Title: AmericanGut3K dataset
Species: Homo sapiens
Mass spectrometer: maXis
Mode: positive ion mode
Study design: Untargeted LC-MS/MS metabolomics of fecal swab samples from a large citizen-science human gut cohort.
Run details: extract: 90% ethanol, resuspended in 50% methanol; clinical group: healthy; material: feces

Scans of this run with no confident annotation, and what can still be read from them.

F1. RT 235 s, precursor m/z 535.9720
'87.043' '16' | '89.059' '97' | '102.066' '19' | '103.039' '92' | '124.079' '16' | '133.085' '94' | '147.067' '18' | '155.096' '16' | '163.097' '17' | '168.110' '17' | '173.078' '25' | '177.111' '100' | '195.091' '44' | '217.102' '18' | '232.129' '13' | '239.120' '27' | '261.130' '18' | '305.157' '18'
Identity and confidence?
Fragments with one fitting formula: 103.039 C4H7O3+, 102.066 C3H8N3O+, 89.059 C4H9O2+. No formula scored well. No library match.

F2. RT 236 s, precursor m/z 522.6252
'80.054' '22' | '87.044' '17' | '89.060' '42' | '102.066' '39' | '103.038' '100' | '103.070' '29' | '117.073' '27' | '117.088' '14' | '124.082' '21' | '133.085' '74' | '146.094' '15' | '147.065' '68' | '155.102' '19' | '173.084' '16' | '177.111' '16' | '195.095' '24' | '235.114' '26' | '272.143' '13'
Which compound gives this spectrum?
Fragments with one fitting formula: 103.038 C4H7O3+, 89.060 C4H9O2+, 87.044 C4H7O2+. No formula scored well. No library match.

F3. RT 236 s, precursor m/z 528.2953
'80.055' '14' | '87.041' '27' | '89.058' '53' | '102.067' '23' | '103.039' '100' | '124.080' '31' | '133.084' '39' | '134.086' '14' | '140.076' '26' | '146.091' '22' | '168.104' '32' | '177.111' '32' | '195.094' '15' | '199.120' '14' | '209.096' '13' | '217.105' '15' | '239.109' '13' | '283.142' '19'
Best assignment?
Fragments with one fitting formula: 103.039 C4H7O3+. No formula scored well. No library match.
